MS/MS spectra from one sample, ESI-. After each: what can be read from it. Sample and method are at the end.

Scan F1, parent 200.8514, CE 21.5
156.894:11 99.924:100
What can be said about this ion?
Likely inorganic or metal-containing ion. This scan alone may not settle the call. (p = 0.78) The spectrum may be mixed. RT = 642 s

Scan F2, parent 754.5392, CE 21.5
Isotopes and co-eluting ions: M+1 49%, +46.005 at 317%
754.540:100[C42H77NO8P- precursor] 535.308:3 501.980:3 452.401:4 445.021:3 320.715:3 295.265:23[C19H35O2-] 279.233:98[C18H31O2-] 256.875:3 217.868:3 152.995:7[C3H6O5P-] 70.027:13 70.023:11 54.005:3
Annotation?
A weak lead: PC 34:3, C42H78NO8P, [M-H]-. This ion alone may not settle the call. (p = 0.67). RT = 740 s

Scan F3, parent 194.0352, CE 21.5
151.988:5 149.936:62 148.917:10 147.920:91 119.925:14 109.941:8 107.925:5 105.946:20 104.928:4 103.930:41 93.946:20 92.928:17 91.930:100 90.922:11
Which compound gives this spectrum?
Likely inorganic or metal-containing ion. (p = 0.80) The spectrum may be mixed. RT = 729 s

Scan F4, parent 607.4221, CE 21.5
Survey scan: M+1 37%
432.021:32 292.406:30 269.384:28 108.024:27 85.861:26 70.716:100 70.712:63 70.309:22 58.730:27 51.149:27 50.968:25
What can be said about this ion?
Tentative composition C35H59O8-. Some main peaks are unassigned, so the spectrum may be mixed. RT = 586 s

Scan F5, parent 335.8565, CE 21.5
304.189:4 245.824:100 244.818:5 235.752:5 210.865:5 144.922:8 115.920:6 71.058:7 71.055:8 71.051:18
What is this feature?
Likely inorganic or metal-containing ion. (p = 0.80). RT = 554 s

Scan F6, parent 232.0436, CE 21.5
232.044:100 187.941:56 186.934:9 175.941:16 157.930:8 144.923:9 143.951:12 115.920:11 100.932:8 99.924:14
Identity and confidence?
Likely inorganic or metal-containing ion. (p = 0.80) The spectrum may be mixed. RT = 701 s

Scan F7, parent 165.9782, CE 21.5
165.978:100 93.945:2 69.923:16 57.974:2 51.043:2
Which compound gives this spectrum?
Likely inorganic or metal-containing ion. (p = 0.65). RT = 717 s

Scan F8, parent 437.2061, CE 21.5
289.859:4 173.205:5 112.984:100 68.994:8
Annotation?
Tentative composition C23H30N2NaO5-. This ion alone may not settle the call. RT = 636 s

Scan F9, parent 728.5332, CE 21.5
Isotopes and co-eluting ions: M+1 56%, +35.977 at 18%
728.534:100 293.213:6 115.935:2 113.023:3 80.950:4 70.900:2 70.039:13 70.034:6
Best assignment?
Tentative composition C40H74NO10-. This scan alone may not settle the call. RT = 618 s

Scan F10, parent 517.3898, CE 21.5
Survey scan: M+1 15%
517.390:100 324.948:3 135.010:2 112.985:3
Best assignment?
Tentative composition C32H53O5-. RT = 572 s

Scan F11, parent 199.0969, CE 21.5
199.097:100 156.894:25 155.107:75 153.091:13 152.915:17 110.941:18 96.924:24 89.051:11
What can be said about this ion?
Losses from the precursor: CO2 to 155.107, CH2O2 to 153.091. No confident formula. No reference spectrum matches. RT = 612 s

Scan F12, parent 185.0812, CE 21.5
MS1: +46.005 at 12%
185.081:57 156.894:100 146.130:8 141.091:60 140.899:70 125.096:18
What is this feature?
Losses from the precursor: CO2 to 141.091. No confident formula. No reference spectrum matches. RT = 764 s

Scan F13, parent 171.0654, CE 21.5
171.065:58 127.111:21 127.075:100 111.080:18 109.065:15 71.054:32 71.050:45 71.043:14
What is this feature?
Losses from the precursor: CO2 to 127.075. No confident formula. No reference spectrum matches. RT = 753 s

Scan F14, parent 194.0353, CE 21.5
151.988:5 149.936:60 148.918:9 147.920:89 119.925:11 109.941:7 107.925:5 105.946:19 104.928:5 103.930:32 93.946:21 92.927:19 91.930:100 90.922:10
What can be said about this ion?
Likely inorganic or metal-containing ion. (p = 0.80) The spectrum may be mixed. RT = 703 s

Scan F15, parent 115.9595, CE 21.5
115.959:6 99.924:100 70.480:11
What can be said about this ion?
Likely inorganic or metal-containing ion. This scan alone may not settle the call. (p = 0.78) The spectrum may be mixed. RT = 707 s

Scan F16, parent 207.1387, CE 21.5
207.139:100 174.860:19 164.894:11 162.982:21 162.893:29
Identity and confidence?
Composition C13H19O2-; not identified further. Possibly formed in the source. The spectrum may be mixed. RT = 701 s

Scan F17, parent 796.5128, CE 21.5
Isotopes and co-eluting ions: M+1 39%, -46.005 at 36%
796.513:65[C43H75NO10P- precursor] 764.490:3 534.284:4[C25H45NO9P-] 415.226:3 280.235:3 279.233:100[C18H31O2-] 277.218:3
Which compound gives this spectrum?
Tentative composition C43H75NO10P-. This ion alone may not settle the call. (p = 0.79). RT = 741 s

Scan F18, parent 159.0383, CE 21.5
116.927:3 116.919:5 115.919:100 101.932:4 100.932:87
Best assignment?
Likely inorganic or metal-containing ion. (p = 0.80) The spectrum may be mixed. RT = 716 s

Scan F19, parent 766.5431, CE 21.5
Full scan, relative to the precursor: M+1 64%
766.540:25[C43H77NO8P- precursor] 504.310:6[C25H47NO7P-] 279.233:100[C18H31O2-]
Identity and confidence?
Likely formula C43H78NO8P ([M-H]-, ion C43H77NO8P-). Class: Glycerophospholipids. (p = 0.99). RT = 754 s.
Ranked candidates: CCCCCC=CCC=CCCCCCCCC(=O)OCC(COP(=O)(O)OCCN(C)C)OC(=O)CCCCCCCC=CCC=CCCCCC as [M-H]- 0.20 | CCCCCC=CCC=CCCCCCCCC(=O)OCC(OC(=O)CCCCCCCC=CCC=CCCCCC)OP(=O)(O)OCC[N+](C)(C)C as [M-H]- 0.04 | none of these 0.76

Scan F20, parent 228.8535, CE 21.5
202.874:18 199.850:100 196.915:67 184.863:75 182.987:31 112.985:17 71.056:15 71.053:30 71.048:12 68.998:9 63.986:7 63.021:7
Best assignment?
Likely inorganic or metal-containing ion. (p = 0.80) The spectrum may be mixed. RT = 556 s

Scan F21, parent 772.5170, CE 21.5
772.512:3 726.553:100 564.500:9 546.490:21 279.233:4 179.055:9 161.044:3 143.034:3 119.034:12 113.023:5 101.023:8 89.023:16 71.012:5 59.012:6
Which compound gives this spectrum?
Composition C41H75NO10P-; not identified further. This scan alone may not settle the call. Some main peaks are unassigned, so the spectrum may be mixed. The spectrum may be mixed. RT = 769 s

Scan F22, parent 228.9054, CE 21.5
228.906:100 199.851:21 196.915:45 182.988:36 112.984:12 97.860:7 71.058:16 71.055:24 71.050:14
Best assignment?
Likely inorganic or metal-containing ion. (p = 0.80). RT = 605 s

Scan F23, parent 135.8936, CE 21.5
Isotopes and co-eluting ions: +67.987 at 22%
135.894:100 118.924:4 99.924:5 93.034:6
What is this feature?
Likely inorganic or metal-containing ion. This scan alone may not settle the call. (p = 0.78). RT = 557 s

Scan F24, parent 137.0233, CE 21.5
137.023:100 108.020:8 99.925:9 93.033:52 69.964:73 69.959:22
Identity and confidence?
Losses from the precursor: CO2 to 93.033. No confident formula. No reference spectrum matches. The spectrum may be mixed. RT = 559 s

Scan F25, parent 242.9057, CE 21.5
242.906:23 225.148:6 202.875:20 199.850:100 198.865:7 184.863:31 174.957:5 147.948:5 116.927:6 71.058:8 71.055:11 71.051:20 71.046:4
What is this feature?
Likely inorganic or metal-containing ion. (p = 0.80). RT = 660 s

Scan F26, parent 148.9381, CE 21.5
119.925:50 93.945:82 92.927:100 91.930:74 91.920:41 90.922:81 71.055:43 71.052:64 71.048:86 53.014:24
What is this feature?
Likely inorganic or metal-containing ion. (p = 0.80) The spectrum may be mixed. RT = 729 s

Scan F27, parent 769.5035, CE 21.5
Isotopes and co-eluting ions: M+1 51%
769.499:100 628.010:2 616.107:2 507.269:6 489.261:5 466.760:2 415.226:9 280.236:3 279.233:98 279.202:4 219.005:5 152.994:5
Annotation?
No confident formula. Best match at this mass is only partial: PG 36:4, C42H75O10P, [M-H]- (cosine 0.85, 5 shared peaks). RT = 704 s

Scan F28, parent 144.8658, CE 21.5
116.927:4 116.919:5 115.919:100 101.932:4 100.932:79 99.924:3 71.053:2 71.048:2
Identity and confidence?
Likely inorganic or metal-containing ion. (p = 0.80) The spectrum may be mixed. RT = 665 s

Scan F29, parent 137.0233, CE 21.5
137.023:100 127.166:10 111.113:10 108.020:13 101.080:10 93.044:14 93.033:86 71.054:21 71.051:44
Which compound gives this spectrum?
Losses from the precursor: CO2 to 93.033. No confident formula. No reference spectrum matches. The spectrum may be mixed. RT = 696 s

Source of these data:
Sample origin: Solanum lycopersicum
Instrument: Thermo Q Exactive Plus Orbitrap
Run details: treatment: control (no waterlogging); strain: Moneymaker; material: roots; method: C30 reversed phase, negative mode; extract: isopropanol/chloroform/methanol lipid extraction; chromatography: Reversed phase; Thermo Accucore C30 (150 x 2.1mm,2.6um)
Dataset: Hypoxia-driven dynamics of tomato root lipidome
